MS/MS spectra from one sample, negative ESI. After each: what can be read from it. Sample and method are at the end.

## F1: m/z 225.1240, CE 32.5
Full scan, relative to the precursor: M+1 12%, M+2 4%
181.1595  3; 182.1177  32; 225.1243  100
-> Likely formula C11H18N2O3 ([M-H]-, ion C11H17N2O3-). Class: Diazines. This scan alone may not settle the call. (p = 0.92). tR 2.6 min.
Peaks: 225.1243 = C11H17N2O3- precursor; 182.1177 = C10H16NO2- (loss of HNCO)
Possible structures for C11H18N2O3 [M-H]- (probability): pentobarbital, CCCC(C)C1(CC)C(=O)NC(=O)NC1=O (0.24); Amobarbital, CCC1(CCC(C)C)C(=O)N=C(O)NC1=O (0.20); 5-ethyl-5-pentan-3-yl-1,3-diazinane-2,4,6-trione, CCC(CC)C1(CC)C(=O)NC(=O)NC1=O (0.04); 5-ethyl-5-(2-methylbutyl)-1,3-diazinane-2,4,6-trione, CCC(C)CC1(CC)C(=O)NC(=O)NC1=O (0.03); not listed (0.49)

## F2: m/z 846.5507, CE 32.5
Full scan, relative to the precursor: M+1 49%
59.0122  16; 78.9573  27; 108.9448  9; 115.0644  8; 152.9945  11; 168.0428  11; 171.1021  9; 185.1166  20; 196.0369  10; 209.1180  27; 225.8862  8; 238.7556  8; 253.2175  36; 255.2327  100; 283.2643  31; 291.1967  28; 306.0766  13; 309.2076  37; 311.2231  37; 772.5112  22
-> Ion formula probably C44H81NO12P-. (p = 0.56). tR 2.5 min.
Peaks: 772.5112 = C41H75NO10P- (loss of C3H6O2); 311.2231 = C18H31O4-; 309.2076 = C18H29O4-; 306.0766 = C18H12NO4-; 291.1967 = C18H27O3-; 283.2643 = C18H35O2-; 255.2327 = C16H31O2-; 253.2175 = C16H29O2-; 209.1180 = C12H17O3-; 196.0369 = C5H11NO5P-; 171.1021 = C9H15O3-; 168.0428 = C4H11NO4P-

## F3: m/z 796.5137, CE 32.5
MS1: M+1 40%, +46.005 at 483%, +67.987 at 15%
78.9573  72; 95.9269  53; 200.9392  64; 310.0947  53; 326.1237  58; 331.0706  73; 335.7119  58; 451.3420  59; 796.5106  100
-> Ion formula probably C43H75NO10P-. This scan alone may not settle the call. tR 2.6 min.

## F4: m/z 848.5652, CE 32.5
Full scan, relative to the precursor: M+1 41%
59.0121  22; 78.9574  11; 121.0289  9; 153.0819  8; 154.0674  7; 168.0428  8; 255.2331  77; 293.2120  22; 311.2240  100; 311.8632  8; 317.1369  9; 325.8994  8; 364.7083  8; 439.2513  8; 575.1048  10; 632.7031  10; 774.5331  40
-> Ion formula C44H83NO12P-; adduct and structure open. tR 2.5 min.

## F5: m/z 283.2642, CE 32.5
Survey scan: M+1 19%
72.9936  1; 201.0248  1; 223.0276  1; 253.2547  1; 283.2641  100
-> Ion formula C18H35O2-; adduct and structure open. This scan alone may not settle the call. tR 2.6 min.

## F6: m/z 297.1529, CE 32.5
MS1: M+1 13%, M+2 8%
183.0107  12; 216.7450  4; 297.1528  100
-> Ion formula C16H25O3S-; adduct and structure open. This scan alone may not settle the call. tR 2.6 min.

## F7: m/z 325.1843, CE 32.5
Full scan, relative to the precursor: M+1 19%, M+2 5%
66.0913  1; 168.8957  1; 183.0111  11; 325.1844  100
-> Likely formula C18H30O3S ([M-H]-, ion C18H29O3S-). Class: Benzene and substituted derivatives. (p = 0.77). tR 2.6 min.
Peaks: 325.1844 = C18H29O3S- precursor; 183.0111 = C8H7O3S-
Possible structures for C18H30O3S [M-H]- (probability): Dodecylbenzenesulfonic acid, CCCCCCCCCCCCc1ccc(S(=O)(=O)O)cc1 (0.30); 4-dodecan-3-ylbenzenesulfonic acid, CCCCCCCCCC(CC)c1ccc(S(=O)(=O)O)cc1 (0.15); 2-dodecylbenzenesulfonic acid, CCCCCCCCCCCCc1ccccc1S(=O)(=O)O (0.07); not listed (0.48)

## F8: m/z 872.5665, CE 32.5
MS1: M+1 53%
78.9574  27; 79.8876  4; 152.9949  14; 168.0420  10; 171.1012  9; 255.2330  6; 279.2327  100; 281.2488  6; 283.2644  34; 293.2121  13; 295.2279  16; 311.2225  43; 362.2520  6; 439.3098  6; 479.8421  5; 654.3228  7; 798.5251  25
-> Likely the lipid PC 36:4;O2 (C44H80NO10P, [M+CH3COO]-). This scan alone may not settle the call. (p = 0.73). tR 2.6 min.
Peaks: 311.2225 = C18H31O4-; 295.2279 = C18H31O3-; 293.2121 = C18H29O3-; 283.2644 = C18H35O2-; 281.2488 = C18H33O2-; 279.2327 = C18H31O2-; 255.2330 = C16H31O2-; 168.0420 = C4H11NO4P-; 152.9949 = C3H6O5P-

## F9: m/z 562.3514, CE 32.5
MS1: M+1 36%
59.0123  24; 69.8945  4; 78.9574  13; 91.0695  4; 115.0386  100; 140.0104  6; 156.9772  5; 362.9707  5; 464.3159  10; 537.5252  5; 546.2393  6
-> Ion formula probably C28H53NO8P-. This scan alone may not settle the call. tR 2.6 min.

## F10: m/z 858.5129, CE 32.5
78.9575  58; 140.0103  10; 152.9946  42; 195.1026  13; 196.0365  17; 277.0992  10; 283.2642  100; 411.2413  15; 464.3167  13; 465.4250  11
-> Ion formula probably C44H77NO13P-. (p = 0.83) The spectrum may be mixed. tR 2.7 min.
Peaks: 464.3167 = C30H42NO3-; 411.2413 = C25H33NO4-•; 283.2642 = C18H35O2-; 277.0992 = C15H18O3P-; 196.0365 = C9H8O5-•; 195.1026 = C11H15O3-

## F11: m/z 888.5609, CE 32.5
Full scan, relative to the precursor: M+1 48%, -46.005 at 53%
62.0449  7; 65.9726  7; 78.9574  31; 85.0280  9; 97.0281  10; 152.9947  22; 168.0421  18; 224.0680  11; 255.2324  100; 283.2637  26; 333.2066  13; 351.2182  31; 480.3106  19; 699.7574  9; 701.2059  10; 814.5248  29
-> Ion formula probably C46H83NO13P-. (p = 0.87). tR 2.7 min.
Peaks: 814.5248 = C43H77NO11P- (loss of C3H6O2); 480.3106 = C30H42NO4-; 351.2182 = C20H31O5-; 333.2066 = C20H29O4-; 283.2637 = C18H35O2-; 255.2324 = C16H31O2-; 224.0680 = C11H12O5-•; 168.0421 = C4H11NO4P-

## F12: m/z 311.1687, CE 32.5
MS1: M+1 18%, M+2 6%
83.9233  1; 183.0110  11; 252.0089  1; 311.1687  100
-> Likely formula C17H28O3S ([M-H]-, ion C17H27O3S-). Class: Benzene and substituted derivatives. This scan alone may not settle the call. (p = 0.93). tR 2.6 min.
Peaks: 311.1687 = C17H27O3S- precursor; 183.0110 = C8H7O3S-
Possible structures for C17H28O3S [M-H]- (probability): 4-undecan-3-ylbenzenesulfonic acid, CCCCCCCCC(CC)c1ccc(S(=O)(=O)O)cc1 (0.12); 4-undecan-6-ylbenzenesulfonic acid, CCCCCC(CCCCC)c1ccc(S(=O)(=O)O)cc1 (0.10); C11-LAS, CCCCCCC(CCCC)c1ccc(S(=O)(=O)O)cc1 (0.06); 4-undecan-2-ylbenzenesulfonic acid, CCCCCCCCCC(C)c1ccc(S(=O)(=O)O)cc1 (0.06); not listed (0.66)

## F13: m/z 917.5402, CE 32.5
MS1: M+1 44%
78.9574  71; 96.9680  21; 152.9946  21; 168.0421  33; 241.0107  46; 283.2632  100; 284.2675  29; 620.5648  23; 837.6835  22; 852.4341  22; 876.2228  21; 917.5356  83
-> Likely the lipid PI 38:4;O2 (C47H83O15P, [M-H]-). tR 2.7 min.

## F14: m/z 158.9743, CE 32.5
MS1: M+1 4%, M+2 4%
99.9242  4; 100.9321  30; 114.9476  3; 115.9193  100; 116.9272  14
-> Reads as inorganic or metal-containing ion. (p = 0.80). tR 2.6 min.

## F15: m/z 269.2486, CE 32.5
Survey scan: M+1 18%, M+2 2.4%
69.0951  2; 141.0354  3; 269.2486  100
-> Ion formula probably C17H33O2-. This scan alone may not settle the call. tR 2.7 min.

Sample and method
Organism: Homo sapiens
Instrument: Thermo Q Exactive Orbitrap
Preparation in this study: 10 uL whole blood extracted with 90 uL cold methanol, vortexed, centrifuged. Reversed-phase C18 (Kinetex), Q Exactive Orbitrap, positive and negative modes, full MS 125-1500 m/z, top 10 data-dependent MS2.
Clinical group: healthy control
Material: whole blood
Extract: methanol
Method: reversed-phase C18, negative mode
Run details: chromatography: Reversed phase; Phenomenex Kinetex C18 (30 x 2.1mm,1.7um)
Title: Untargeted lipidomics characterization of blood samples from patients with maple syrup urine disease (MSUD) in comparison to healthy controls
